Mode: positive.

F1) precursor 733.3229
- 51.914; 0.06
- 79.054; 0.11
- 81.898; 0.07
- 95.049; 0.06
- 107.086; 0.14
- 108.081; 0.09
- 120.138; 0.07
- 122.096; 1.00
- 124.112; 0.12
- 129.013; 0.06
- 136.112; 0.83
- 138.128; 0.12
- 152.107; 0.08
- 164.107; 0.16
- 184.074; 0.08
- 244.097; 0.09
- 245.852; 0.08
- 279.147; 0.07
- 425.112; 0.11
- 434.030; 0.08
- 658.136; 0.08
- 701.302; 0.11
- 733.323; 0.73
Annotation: Small ions: 164.107 C10H14NO+, 152.107 C9H14NO+, 138.128 C9H16N+, 136.112 C9H14N+, 124.112 C8H14N+, 122.096 C8H12N+, 108.081 C7H10N+, 107.086 C8H11+, 95.049 C6H7O+, 79.054 C6H7+. It comes off at 295 s.

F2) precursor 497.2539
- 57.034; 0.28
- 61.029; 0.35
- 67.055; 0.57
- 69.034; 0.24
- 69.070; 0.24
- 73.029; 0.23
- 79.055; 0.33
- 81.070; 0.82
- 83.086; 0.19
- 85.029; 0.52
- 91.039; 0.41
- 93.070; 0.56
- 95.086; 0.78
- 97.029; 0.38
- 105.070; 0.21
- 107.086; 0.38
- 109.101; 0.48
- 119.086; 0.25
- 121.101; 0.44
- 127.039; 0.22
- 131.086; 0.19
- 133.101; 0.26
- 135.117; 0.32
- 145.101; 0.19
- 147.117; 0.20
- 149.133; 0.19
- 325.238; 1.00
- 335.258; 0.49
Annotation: Tentative composition C29H37O7+. It comes off at 334 s.
Annotated peaks: m/z 57.034 C3H5O+; m/z 61.029 C2H5O2+; m/z 67.055 C5H7+; m/z 69.034 C4H5O+; m/z 69.070 C5H9+; m/z 73.029 C3H5O2+; m/z 79.055 C6H7+; m/z 81.070 C6H9+; m/z 83.086 C6H11+; m/z 85.029 C4H5O2+; m/z 91.039 C3H7O3+; m/z 93.070 C7H9+; m/z 95.086 C7H11+; m/z 97.029 C5H5O2+; m/z 105.070 C8H9+; m/z 107.086 C8H11+; m/z 109.101 C8H13+; m/z 119.086 C9H11+; m/z 127.039 C6H7O3+; m/z 131.086 C10H11+; m/z 145.101 C11H13+; m/z 149.133 C11H17+

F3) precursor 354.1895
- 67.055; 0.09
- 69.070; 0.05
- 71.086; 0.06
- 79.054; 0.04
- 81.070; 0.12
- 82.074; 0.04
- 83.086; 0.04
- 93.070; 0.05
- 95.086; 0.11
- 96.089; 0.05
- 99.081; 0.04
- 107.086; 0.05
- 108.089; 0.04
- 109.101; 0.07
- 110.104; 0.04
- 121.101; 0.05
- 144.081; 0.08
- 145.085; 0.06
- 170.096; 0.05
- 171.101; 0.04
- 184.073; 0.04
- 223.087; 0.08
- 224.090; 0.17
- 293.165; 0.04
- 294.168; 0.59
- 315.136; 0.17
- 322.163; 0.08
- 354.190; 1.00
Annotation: The ion is C21H25N2O3+. The selected precursor is its M+1 isotope peak. It comes off at 305 s.

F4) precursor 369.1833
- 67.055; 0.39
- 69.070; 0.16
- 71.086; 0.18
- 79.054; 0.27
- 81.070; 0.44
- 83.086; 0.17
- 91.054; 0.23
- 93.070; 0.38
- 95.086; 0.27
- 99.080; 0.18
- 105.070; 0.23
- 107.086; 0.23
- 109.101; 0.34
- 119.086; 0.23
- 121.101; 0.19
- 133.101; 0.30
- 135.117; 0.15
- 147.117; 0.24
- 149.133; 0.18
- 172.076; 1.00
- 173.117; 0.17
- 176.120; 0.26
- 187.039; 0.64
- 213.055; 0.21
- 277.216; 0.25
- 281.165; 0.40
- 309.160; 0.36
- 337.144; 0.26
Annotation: Small ions: 173.117 C9H17O3+, 149.133 C11H17+, 119.086 C9H11+, 109.101 C8H13+, 107.086 C8H11+, 105.070 C8H9+, 99.080 C6H11O+, 95.086 C7H11+, 93.070 C7H9+, 91.054 C7H7+, 83.086 C6H11+, 81.070 C6H9+, 79.054 C6H7+, 71.086 C5H11+, 69.070 C5H9+, 67.055 C5H7+. Commonly read as 91.054 (benzyl or tropylium), though other structures fit. It comes off at 318 s.

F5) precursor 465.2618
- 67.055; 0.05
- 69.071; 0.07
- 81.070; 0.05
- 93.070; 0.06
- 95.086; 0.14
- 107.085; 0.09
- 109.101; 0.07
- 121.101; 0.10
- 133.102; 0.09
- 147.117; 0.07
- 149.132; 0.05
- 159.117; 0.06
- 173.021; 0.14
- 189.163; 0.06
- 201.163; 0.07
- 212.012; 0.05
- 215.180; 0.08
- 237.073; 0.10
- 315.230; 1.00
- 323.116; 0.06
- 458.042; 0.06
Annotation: Small ions: 159.117 C12H15+, 109.101 C8H13+, 107.085 C8H11+, 95.086 C7H11+, 93.070 C7H9+. It comes off at 520 s.

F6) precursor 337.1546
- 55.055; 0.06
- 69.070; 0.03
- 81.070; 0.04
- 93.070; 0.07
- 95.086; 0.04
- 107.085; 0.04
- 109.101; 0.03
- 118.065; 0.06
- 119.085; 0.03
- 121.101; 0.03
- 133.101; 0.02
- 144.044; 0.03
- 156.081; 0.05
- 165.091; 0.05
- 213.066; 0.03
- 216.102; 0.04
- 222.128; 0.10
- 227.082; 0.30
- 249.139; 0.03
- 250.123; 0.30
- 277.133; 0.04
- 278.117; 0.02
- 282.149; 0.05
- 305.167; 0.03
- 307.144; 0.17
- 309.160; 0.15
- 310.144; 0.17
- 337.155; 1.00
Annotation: Tentative composition C20H21N2O3+. It comes off at 252 s.
Annotated peaks: m/z 55.055 C4H7+; m/z 69.070 C5H9+; m/z 81.070 C6H9+; m/z 93.070 C7H9+; m/z 95.086 C7H11+; m/z 107.085 C8H11+; m/z 109.101 C8H13+; m/z 118.065 C8H8N+; m/z 119.085 C9H11+; m/z 144.044 C9H6NO+; m/z 156.081 C11H10N+; m/z 165.091 C10H13O2+; m/z 213.066 C12H9N2O2+; m/z 216.102 C13H14NO2+; m/z 222.128 C16H16N+; m/z 227.082 C13H11N2O2+; m/z 249.139 C17H17N2+; m/z 250.123 C17H16NO+; m/z 277.133 C18H17N2O+; m/z 278.117 C18H16NO2+; m/z 282.149 C18H20NO2+; m/z 307.144 C19H19N2O2+; m/z 309.160 C19H21N2O2+; m/z 310.144 C19H20NO3+; m/z 337.155 precursor

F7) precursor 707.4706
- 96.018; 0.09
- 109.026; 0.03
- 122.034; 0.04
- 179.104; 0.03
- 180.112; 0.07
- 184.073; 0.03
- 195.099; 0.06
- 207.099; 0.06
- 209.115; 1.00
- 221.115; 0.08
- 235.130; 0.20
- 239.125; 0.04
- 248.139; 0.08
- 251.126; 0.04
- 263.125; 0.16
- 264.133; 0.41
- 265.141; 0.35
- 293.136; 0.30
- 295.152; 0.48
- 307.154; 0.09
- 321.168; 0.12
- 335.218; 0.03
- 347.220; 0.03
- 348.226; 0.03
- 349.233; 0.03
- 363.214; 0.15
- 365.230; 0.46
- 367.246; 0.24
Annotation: Ranked ion formulas (unconfirmed): C38H68NaO10+ 0.11. It comes off at 464 s.

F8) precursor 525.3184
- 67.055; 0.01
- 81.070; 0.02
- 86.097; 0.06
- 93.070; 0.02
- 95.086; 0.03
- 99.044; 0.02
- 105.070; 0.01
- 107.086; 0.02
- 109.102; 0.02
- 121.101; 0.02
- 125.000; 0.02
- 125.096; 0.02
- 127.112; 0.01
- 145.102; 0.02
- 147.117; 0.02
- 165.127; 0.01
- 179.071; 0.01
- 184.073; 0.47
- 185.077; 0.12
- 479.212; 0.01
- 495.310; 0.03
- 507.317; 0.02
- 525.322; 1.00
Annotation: Small ions: 95.086 C7H11+, 86.097 C5H12N+. Ranked ion formulas (unconfirmed): C27H45N2O8+ 0.10. It comes off at 295 s.

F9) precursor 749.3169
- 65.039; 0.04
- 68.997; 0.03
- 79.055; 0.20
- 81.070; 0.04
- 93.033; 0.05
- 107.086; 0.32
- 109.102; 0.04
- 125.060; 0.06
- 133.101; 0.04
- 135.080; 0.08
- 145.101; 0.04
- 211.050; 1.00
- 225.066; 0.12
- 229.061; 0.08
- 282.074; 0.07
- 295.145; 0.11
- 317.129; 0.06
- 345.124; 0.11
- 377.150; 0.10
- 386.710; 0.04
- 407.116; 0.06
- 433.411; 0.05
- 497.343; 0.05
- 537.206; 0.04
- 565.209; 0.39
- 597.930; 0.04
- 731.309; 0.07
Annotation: Small ions: 135.080 C9H11O+, 125.060 C7H9O2+, 107.086 C8H11+, 93.033 C6H5O+, 79.055 C6H7+. It comes off at 343 s.

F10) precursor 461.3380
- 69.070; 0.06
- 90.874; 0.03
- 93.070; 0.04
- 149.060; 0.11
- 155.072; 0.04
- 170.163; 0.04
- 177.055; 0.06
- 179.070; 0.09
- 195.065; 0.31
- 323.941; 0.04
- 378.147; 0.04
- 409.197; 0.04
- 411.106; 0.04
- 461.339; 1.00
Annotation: Small ions: 93.070 C7H9+, 69.070 C5H9+. It comes off at 563 s.

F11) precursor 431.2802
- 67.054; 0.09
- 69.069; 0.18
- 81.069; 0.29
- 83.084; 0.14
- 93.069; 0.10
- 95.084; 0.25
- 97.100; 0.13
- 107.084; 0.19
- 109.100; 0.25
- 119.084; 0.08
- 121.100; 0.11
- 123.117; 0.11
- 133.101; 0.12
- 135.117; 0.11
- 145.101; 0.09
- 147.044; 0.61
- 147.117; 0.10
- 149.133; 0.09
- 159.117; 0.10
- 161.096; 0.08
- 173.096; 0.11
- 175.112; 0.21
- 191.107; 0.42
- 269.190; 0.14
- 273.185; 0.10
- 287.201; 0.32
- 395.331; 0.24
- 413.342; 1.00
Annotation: Tentative composition C26H39O5+. A better scan would help confirm this. It comes off at 399 s.

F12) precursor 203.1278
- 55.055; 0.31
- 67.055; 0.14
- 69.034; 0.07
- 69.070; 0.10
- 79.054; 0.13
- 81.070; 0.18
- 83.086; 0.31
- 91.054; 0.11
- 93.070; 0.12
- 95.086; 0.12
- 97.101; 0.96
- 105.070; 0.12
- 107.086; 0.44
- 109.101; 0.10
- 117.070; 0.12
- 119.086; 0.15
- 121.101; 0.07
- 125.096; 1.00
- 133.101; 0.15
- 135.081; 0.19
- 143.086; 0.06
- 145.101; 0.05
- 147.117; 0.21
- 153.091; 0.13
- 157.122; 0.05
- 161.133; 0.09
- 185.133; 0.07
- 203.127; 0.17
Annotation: Tentatively COC(=O)CCCCCCCC(=O)O (C10H18O4, [M+H]+). It comes off at 433 s.
Annotated peaks: m/z 55.055 C4H7+; m/z 67.055 C5H7+; m/z 69.034 C4H5O+; m/z 69.070 C5H9+; m/z 79.054 C6H7+; m/z 81.070 C6H9+; m/z 83.086 C6H11+; m/z 91.054 C7H7+; m/z 93.070 C7H9+; m/z 95.086 C7H11+; m/z 97.101 C7H13+; m/z 105.070 C8H9+; m/z 107.086 C8H11+; m/z 109.101 C8H13+; m/z 117.070 C9H9+; m/z 119.086 C9H11+; m/z 125.096 C8H13O+; m/z 135.081 C9H11O+; m/z 153.091 C9H13O2+; m/z 157.122 C9H17O2+; m/z 203.127 precursor
Structure candidates for C10H18O4 [M+H]+, most likely first: COC(=O)CCCCCCCC(=O)O (0.64); Sebacic acid, O=C(O)CCCCCCCCC(=O)O (0.09); none of these (0.27)

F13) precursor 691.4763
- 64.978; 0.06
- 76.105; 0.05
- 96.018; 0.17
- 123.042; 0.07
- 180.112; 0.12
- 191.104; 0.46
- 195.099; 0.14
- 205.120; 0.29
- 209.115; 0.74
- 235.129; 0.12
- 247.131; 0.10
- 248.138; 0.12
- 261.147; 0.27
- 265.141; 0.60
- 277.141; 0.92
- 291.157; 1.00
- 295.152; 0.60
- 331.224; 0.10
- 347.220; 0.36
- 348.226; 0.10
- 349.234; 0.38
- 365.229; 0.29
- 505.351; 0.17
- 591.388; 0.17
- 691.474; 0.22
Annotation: Ranked ion formulas (unconfirmed): C38H68NaO9+ 0.11. It comes off at 478 s.

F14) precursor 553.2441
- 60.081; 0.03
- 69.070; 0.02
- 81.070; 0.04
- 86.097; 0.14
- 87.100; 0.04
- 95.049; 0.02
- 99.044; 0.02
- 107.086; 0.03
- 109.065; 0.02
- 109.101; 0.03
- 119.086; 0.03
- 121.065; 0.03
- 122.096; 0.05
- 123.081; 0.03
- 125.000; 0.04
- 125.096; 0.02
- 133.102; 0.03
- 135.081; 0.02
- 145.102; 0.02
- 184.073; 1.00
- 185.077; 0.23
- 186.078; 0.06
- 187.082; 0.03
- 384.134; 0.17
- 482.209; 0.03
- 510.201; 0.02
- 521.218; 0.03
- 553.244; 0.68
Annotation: Small ions: 122.096 C8H12N+, 86.097 C5H12N+. It comes off at 254 s.

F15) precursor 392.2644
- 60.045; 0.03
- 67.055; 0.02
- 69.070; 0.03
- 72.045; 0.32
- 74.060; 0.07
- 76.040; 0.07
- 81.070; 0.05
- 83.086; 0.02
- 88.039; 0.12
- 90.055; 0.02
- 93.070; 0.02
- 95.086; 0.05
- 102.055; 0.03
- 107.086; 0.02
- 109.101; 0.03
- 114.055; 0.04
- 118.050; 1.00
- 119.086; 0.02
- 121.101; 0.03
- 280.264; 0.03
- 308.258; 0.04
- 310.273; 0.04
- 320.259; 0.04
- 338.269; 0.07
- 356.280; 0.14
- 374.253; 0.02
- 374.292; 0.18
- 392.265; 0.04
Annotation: Tentative composition C19H38NO7+. It comes off at 262 s.
Annotated peaks: m/z 72.045 C3H6NO+; m/z 74.060 C3H8NO+; m/z 76.040 C2H6NO2+; m/z 81.070 C6H9+; m/z 88.039 C3H6NO2+; m/z 95.086 C7H11+; m/z 118.050 C4H8NO3+; m/z 392.265 precursor

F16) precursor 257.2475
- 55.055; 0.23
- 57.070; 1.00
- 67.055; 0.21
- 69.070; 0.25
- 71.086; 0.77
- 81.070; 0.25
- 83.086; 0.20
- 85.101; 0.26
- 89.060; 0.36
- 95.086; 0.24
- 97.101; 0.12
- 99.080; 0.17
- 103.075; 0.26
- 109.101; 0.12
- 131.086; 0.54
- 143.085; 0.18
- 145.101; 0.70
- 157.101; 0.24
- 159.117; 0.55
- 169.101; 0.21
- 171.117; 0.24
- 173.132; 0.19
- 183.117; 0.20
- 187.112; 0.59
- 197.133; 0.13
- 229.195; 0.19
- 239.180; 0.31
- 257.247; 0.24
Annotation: The ion is C16H33O2+. It comes off at 362 s.

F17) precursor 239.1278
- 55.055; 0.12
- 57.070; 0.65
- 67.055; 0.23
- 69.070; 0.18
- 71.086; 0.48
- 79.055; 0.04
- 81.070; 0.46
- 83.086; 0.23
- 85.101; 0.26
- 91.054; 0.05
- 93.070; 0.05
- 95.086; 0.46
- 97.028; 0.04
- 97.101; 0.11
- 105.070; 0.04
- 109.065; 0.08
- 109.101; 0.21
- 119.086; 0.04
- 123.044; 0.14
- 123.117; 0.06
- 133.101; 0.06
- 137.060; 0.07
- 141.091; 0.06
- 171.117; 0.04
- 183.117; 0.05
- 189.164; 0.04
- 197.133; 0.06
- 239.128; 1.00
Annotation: Likely formula C13H18O4 ([M+H]+, ion C13H19O4+). It comes off at 352 s.
Annotated peaks: m/z 55.055 C4H7+; m/z 57.070 C4H9+; m/z 67.055 C5H7+; m/z 69.070 C5H9+; m/z 71.086 C5H11+; m/z 79.055 C6H7+; m/z 81.070 C6H9+; m/z 83.086 C6H11+; m/z 85.101 C6H13+; m/z 91.054 C7H7+; m/z 93.070 C7H9+; m/z 95.086 C7H11+; m/z 97.028 C5H5O2+; m/z 97.101 C7H13+; m/z 105.070 C8H9+; m/z 109.065 C7H9O+; m/z 109.101 C8H13+; m/z 119.086 C9H11+; m/z 123.044 C7H7O2+; m/z 123.117 C9H15+; m/z 137.060 C8H9O2+; m/z 141.091 C8H13O2+; m/z 239.128 precursor

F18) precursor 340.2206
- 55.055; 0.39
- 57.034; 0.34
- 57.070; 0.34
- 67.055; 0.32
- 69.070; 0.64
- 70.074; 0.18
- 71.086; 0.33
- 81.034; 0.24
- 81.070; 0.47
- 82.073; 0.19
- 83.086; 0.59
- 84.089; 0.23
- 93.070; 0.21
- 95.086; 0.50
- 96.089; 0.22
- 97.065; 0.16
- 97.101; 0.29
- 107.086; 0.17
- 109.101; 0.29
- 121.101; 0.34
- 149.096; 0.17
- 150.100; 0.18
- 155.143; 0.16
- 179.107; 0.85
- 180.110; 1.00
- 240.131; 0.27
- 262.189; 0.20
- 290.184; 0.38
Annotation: Tentative composition C19H31O5+. The selected precursor is its M+1 isotope peak. It comes off at 378 s.

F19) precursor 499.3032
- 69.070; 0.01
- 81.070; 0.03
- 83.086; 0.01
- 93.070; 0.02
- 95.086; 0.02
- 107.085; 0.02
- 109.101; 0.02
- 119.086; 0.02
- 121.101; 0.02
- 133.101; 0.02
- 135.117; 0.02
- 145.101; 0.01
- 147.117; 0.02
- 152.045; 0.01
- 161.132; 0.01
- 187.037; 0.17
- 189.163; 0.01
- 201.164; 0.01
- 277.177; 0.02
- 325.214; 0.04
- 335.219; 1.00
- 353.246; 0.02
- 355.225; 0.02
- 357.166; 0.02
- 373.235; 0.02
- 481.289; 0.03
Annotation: Tentative composition C28H44NaO6+. Another ion of the same compound would help confirm this. It comes off at 434 s.
Annotated peaks: m/z 187.037 C9H8NaO3+; m/z 325.214 C20H30NaO2+; m/z 335.219 C18H32NaO4+

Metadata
Source given for the study: environmental samples
Acquired on: Q Exactive
Method: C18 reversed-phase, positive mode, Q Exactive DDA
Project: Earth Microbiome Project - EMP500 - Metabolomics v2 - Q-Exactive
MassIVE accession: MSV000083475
